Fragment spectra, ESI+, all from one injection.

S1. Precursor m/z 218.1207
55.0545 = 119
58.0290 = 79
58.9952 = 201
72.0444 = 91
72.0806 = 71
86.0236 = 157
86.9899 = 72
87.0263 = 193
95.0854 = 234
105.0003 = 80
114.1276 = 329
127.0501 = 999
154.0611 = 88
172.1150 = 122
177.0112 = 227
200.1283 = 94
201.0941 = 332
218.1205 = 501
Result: The ion is C10H20NO2S+. Likely class: Carboxylic acids and derivatives. Confidence 0.95. RT = 2.7 min.
Assigned peaks: 55.0545 C4H7+ (loss of C6H13NO2S); 58.0290 C2H4NO+ (loss of C8H16OS); 58.9952 C2H3S+ (loss of C8H17NO2); 72.0444 C3H6NO+ (loss of C7H14OS); 72.0806 C4H10N+ (loss of C6H10O2S); 86.0236 C3H4NO2+ (loss of C7H16S); 86.9899 C3H3OS+ (loss of C7H17NO); 87.0263 C4H7S+ (loss of C6H13NO2); 95.0854 C7H11+ (loss of C3H9NO2S); 105.0003 C3H5O2S+ (loss of C7H15N); 114.1276 C7H16N+ (loss of C3H4O2S); 172.1150 C9H18NS+ (loss of CH2O2); 201.0941 C10H17O2S+ (loss of NH3); 218.1205 precursor

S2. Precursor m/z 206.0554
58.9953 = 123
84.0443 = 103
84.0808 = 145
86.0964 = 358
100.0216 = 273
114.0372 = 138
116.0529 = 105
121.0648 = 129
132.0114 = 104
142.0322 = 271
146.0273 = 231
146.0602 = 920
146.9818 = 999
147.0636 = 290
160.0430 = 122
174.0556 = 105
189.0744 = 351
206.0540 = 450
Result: The ion is C5H14NNaO4P+. Another ion of the same compound would help confirm this. RT = 0.8 min

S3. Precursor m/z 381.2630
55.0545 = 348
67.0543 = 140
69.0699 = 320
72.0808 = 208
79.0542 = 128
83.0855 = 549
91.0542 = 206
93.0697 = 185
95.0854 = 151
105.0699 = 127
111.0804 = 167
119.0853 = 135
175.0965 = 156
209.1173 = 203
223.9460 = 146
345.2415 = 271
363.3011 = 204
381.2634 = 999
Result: Mass differences fit 2 H2O to 345.2415. Small ions: 119.0853 C9H11+, 111.0804 C7H11O+, 105.0699 C8H9+, 95.0854 C7H11+, 93.0697 C7H9+, 91.0542 C7H7+, 83.0855 C6H11+, 79.0542 C6H7+, 72.0808 C4H10N+, 69.0699 C5H9+, 67.0543 C5H7+, 55.0545 C4H7+. Commonly read as 91.0542 (benzyl or tropylium), though other structures fit. RT = 2.8 min

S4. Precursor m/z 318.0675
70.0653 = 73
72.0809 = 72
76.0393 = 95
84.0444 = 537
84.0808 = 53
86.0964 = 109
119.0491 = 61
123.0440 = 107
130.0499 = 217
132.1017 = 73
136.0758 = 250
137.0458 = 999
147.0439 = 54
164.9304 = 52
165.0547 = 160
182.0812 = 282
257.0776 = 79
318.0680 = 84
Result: Candidate ion formulas, none certain: C9H12N5O8+ (79% of fragment height). Top candidate: [M+H]+ of C9H11N5O8. Under C9H12N5O8+: fragments: 137.0458 C5H5N4O+, 130.0499 C5H8NO3+, 84.0808 C5H10N+, 84.0444 C4H6NO+, 76.0393 C2H6NO2+, 70.0653 C4H8N+. RT = 0.5 min

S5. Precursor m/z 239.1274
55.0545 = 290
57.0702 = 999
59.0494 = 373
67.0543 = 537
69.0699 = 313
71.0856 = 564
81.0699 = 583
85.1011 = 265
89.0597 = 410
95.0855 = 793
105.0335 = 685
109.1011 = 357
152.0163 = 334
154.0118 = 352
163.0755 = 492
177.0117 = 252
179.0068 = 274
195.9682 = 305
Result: Ion C13H19O4+, likely [M+H]+ of C13H18O4; structure open. Confidence 0.83. RT = 2.8 min.
Assigned peaks: 55.0545 C4H7+ (loss of C9H12O4); 57.0702 C4H9+ (loss of C9H10O4); 59.0494 C3H7O+ (loss of C10H12O3); 67.0543 C5H7+ (loss of C8H12O4); 69.0699 C5H9+ (loss of C8H10O4); 71.0856 C5H11+ (loss of C8H8O4); 81.0699 C6H9+ (loss of C7H10O4); 85.1011 C6H13+ (loss of C7H6O4); 89.0597 C4H9O2+ (loss of C9H10O2); 95.0855 C7H11+ (loss of C6H8O4); 105.0335 C7H5O+ (loss of C6H14O3); 109.1011 C8H13+ (loss of C5H6O4); 163.0755 C10H11O2+ (loss of C3H8O2)

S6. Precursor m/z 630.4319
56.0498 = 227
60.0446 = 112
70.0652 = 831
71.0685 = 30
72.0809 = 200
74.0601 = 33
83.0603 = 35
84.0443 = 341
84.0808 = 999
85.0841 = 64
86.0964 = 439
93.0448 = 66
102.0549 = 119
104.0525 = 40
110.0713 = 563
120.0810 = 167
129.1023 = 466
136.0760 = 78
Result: Candidate ion formulas, none certain: C32H60N3O9+ (93% of fragment height). Small ions: 136.0760 C8H10NO+, 129.1023 C6H13N2O+, 120.0810 C8H10N+, 110.0713 C5H8N3+, 102.0549 C4H8NO2+, 93.0448 C5H5N2+, 86.0964 C5H12N+, 84.0808 C5H10N+, 84.0443 C4H6NO+, 72.0809 C4H10N+, 70.0652 C4H8N+, 60.0446 C2H6NO+, 56.0498 C3H6N+. Commonly read as 120.0810 (phenylalanine immonium), 110.0713 (histidine immonium), 86.0964 (leucine or isoleucine immonium), though other structures fit. RT = 6.2 min

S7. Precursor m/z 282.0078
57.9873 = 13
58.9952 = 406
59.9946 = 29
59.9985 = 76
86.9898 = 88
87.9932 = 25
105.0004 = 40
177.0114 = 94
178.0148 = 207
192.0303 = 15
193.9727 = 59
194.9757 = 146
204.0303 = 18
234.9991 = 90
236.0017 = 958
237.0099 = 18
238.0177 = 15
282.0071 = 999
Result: Reads as iron adduct ion (FeC13H10N2O2+). Confidence 0.52. RT = 2.6 min

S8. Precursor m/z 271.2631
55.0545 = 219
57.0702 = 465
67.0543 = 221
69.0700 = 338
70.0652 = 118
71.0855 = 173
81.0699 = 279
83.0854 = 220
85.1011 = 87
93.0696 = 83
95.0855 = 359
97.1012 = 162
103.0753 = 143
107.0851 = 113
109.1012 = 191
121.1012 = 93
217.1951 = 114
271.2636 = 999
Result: Small ions: 103.0753 C5H11O2+, 97.1012 C7H13+, 85.1011 C6H13+, 83.0854 C6H11+, 71.0855 C5H11+, 70.0652 C4H8N+, 69.0700 C5H9+, 67.0543 C5H7+, 57.0702 C4H9+, 55.0545 C4H7+. Commonly read as 70.0652 (proline immonium), though other structures fit. RT = 1.2 min

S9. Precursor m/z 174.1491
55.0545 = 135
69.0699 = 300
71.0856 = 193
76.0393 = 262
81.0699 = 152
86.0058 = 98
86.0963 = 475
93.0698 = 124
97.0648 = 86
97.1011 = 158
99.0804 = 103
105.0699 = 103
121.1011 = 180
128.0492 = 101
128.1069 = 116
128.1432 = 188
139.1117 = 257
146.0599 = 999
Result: Ion formula probably C9H20NO2+. Confidence 0.89. RT = 2.6 min.
Assigned peaks: 55.0545 C4H7+ (loss of C5H13NO2); 69.0699 C5H9+ (loss of C4H11NO2); 71.0856 C5H11+ (loss of C4H9NO2); 81.0699 C6H9+ (loss of C3H11NO2); 93.0698 C7H9+ (loss of C2H11NO2); 97.0648 C6H9O+ (loss of C3H11NO); 97.1011 C7H13+ (loss of C2H7NO2); 99.0804 C6H11O+ (loss of C3H9NO); 121.1011 C9H13+ (loss of 2 H2O + NH3); 139.1117 C9H15O+ (loss of H2O + NH3)

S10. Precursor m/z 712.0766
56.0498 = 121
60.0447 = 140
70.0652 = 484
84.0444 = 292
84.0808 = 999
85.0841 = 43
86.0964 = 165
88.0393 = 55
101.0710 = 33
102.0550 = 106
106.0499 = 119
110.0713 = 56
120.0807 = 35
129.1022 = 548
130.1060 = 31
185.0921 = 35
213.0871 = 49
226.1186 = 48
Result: Small ions: 129.1022 C6H13N2O+, 110.0713 C5H8N3+, 106.0499 C3H8NO3+, 102.0550 C4H8NO2+, 88.0393 C3H6NO2+, 86.0964 C5H12N+, 84.0808 C5H10N+, 84.0444 C4H6NO+, 70.0652 C4H8N+, 60.0447 C2H6NO+, 56.0498 C3H6N+. Commonly read as 86.0964 (leucine or isoleucine immonium), 84.0808 (lysine or pipecolate immonium), 84.0444 (glutamate or glutamine fragment), though other structures fit. RT = 6.3 min

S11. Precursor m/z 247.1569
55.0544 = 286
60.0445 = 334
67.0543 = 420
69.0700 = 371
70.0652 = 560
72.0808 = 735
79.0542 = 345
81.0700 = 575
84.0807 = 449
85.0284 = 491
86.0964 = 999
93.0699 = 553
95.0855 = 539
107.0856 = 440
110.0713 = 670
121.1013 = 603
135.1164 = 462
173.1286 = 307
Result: Small ions: 110.0713 C5H8N3+, 95.0855 C7H11+, 86.0964 C5H12N+, 84.0807 C5H10N+, 81.0700 C6H9+, 72.0808 C4H10N+, 70.0652 C4H8N+, 69.0700 C5H9+, 67.0543 C5H7+, 60.0445 C2H6NO+, 55.0544 C4H7+. Commonly read as 110.0713 (histidine immonium), 86.0964 (leucine or isoleucine immonium), 84.0807 (lysine or pipecolate immonium), though other structures fit. RT = 2.3 min

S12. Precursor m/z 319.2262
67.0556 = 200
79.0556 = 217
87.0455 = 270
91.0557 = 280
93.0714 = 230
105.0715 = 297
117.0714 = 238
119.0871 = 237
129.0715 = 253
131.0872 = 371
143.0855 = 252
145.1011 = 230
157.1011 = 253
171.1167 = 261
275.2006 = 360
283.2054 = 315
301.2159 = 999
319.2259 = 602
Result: Ion C20H31O3+, likely [M+H]+ of C20H30O3; structure open. RT = 2.8 min

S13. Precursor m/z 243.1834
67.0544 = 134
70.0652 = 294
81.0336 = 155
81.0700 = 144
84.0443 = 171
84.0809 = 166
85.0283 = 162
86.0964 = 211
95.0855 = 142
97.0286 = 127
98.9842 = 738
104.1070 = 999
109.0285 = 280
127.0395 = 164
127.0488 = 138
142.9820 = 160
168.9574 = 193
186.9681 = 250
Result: Small ions: 104.1070 C5H14NO+, 95.0855 C7H11+, 86.0964 C5H12N+, 84.0809 C5H10N+, 84.0443 C4H6NO+, 81.0700 C6H9+, 70.0652 C4H8N+, 67.0544 C5H7+. Commonly read as 104.1070 (choline), 86.0964 (leucine or isoleucine immonium), 84.0809 (lysine or pipecolate immonium), though other structures fit. RT = 0.9 min

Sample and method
Source: Mus musculus
Instrument: Q Exactive
Study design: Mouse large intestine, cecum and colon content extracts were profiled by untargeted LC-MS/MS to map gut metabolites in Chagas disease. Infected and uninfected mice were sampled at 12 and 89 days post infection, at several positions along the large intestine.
This injection: material: large intestine tissue; treatment: Trypanosoma cruzi infection; setting: 2.5 cm from anus; method: reverse phase C8, positive ESI, Q Exactive Plus, ddMS2; health: Chagas disease; time: 12 days post infection
Data set: Mice GIMap Large-Intestine Positive
